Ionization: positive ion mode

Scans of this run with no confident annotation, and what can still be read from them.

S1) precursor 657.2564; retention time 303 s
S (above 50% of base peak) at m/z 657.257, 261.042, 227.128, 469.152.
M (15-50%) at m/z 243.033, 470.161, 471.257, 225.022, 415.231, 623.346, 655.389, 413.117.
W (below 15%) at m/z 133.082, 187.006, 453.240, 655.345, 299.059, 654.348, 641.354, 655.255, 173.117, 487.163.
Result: Not annotated.

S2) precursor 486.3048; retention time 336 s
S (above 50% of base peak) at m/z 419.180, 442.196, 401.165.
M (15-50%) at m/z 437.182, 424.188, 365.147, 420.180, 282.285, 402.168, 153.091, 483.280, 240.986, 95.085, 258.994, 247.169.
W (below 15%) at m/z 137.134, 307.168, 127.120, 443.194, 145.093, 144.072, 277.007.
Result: Small ions: 153.091 C9H13O2+, 95.085 C7H11+.

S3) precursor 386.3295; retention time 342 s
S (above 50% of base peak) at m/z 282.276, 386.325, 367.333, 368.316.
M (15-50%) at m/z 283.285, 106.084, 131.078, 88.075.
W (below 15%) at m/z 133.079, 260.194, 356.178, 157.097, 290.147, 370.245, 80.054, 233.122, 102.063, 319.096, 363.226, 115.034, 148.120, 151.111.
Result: Small ions: 157.097 C7H13N2O2+, 88.075 C4H10NO+.

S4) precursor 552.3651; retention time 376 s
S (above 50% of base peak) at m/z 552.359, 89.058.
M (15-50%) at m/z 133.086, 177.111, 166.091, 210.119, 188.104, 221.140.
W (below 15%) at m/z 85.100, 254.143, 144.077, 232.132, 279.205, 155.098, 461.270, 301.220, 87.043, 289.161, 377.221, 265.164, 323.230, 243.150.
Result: Small ions: 133.086 C6H13O3+, 87.043 C4H7O2+. Often a marker: 133.086 (polyethylene glycol unit); isomers are possible.

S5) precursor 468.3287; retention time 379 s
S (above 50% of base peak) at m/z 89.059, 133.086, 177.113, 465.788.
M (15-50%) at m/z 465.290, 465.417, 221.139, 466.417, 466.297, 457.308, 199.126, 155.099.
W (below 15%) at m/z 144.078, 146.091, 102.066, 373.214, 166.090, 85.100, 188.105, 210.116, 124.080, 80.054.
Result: Small ions: 133.086 C6H13O3+, 102.066 C3H8N3O+. Often a marker: 133.086 (polyethylene glycol unit); isomers are possible.

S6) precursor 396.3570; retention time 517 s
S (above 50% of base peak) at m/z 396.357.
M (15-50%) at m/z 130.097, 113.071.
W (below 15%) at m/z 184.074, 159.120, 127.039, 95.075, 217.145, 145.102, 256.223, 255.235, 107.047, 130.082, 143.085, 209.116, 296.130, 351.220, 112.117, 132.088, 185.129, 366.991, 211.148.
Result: Small ions: 143.085 C11H11+, 130.097 C5H12N3O+, 127.039 C6H7O3+, 113.071 C5H9N2O+.

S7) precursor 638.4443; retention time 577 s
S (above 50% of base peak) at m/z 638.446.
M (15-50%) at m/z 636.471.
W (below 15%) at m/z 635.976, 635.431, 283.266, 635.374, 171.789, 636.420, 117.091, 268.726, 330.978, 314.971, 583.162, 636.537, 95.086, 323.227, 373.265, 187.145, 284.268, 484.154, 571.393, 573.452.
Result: Small ions: 117.091 C6H13O2+, 95.086 C7H11+.
